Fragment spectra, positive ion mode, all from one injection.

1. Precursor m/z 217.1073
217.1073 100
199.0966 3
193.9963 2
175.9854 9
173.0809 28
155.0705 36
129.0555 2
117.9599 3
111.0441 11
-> Candidate ion formulas, none certain: C10H17O5+ (score 0.63, explains 69%). If right, neutral C10H16O5, [M+H]+. If C10H17O5+: main product ions: 199.0966 C10H15O4+, 173.0809 C8H13O4+, 155.0705 C8H11O3+, 129.0555 C6H9O3+, 111.0441 C6H7O2+. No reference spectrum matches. RT 81 s.

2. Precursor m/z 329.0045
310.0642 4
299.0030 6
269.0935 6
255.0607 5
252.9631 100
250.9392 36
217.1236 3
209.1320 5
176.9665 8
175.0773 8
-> Reads as inorganic or metal-containing ion. This scan alone may not settle the call. Estimated probability 0.78. RT 109 s.

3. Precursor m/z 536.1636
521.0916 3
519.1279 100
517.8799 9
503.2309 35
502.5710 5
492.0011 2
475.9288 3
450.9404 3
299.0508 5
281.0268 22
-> Reads as siloxane background ion. This scan alone may not settle the call. Estimated probability 0.93. RT 97 s.

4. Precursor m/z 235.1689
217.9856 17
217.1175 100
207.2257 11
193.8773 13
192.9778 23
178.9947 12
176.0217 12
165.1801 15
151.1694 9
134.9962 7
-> Best ion formula, uncertain: C15H23O2+. This scan alone may not settle the call. Some main peaks are unassigned, so the spectrum may be mixed. RT 77 s.

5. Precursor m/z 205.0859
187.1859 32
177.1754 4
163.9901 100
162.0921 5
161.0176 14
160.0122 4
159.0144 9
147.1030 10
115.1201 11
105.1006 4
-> Reads as inorganic or metal-containing ion. This scan alone may not settle the call. Estimated probability 0.78. RT 91 s.

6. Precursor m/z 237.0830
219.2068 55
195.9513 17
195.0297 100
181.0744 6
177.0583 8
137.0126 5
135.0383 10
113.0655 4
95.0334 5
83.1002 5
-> Likely calcium adduct ion: CaC8H21O3S+. This scan alone may not settle the call. Estimated probability 0.91. RT 98 s.

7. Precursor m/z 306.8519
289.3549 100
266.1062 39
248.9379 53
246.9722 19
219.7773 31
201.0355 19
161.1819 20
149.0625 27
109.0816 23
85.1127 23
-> Reads as inorganic or metal-containing ion. This scan alone may not settle the call. Estimated probability 0.78. RT 104 s.

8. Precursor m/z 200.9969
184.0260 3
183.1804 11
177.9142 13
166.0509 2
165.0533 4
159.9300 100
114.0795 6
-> Reads as inorganic or metal-containing ion. This scan alone may not settle the call. Estimated probability 0.73. RT 118 s.

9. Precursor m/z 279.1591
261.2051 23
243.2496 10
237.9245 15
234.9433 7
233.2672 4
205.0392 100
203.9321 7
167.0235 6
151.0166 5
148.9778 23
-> Best ion formula, uncertain: C16H23O4+. This scan alone may not settle the call. Some main peaks are unassigned, so the spectrum may be mixed. RT 132 s.

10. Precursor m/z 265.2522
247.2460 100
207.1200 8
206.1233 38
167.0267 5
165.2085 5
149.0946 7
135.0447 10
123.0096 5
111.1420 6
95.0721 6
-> Best ion formula, uncertain: C18H33O+. This scan alone may not settle the call. Some main peaks are unassigned, so the spectrum may be mixed. RT 81 s.

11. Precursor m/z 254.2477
254.2480 100 C16H32NO+ (precursor)
237.2214 26 C16H29O+ (NH3 lost)
219.2112 26 C16H27+ (H2O + NH3 lost)
149.1328 6
135.1169 6 C10H15+
128.1078 3 C7H14NO+
114.0911 4 C6H12NO+
109.1016 4 C8H13+
100.0757 3 C5H10NO+
97.1013 4 C7H13+
-> Ion C16H32NO+, likely [M+H]+ of C16H31NO; structure open. Likely class: Fatty Acyls. Estimated probability 0.89. RT 105 s.

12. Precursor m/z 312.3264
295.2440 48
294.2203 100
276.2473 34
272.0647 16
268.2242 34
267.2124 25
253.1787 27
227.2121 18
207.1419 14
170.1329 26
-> Best ion formula, uncertain: C20H42NO+. This scan alone may not settle the call. Some main peaks are unassigned, so the spectrum may be mixed. RT 110 s.

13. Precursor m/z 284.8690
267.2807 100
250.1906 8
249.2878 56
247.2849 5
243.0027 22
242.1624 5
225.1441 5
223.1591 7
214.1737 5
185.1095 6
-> Reads as inorganic or metal-containing ion. This scan alone may not settle the call. Estimated probability 0.74. RT 134 s.

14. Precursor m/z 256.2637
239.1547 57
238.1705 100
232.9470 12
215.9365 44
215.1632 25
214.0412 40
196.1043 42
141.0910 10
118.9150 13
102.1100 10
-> Best ion formula, uncertain: C16H34NO+. This scan alone may not settle the call. Some main peaks are unassigned, so the spectrum may be mixed. RT 129 s.

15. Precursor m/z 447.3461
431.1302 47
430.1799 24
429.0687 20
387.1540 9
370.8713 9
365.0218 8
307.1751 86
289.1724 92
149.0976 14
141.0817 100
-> Best ion formula, uncertain: C28H47O4+. This scan alone may not settle the call. Some main peaks are unassigned, so the spectrum may be mixed. RT 134 s.

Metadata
Sample origin: Homo sapiens
MS platform: LTQ Orbitrap Velos
Time: 3 hours
Method: lipidomics, positive mode
Material: Calu-3 2B4 cells
Treatment: MERS-CoV expressing RFP infection
Dataset: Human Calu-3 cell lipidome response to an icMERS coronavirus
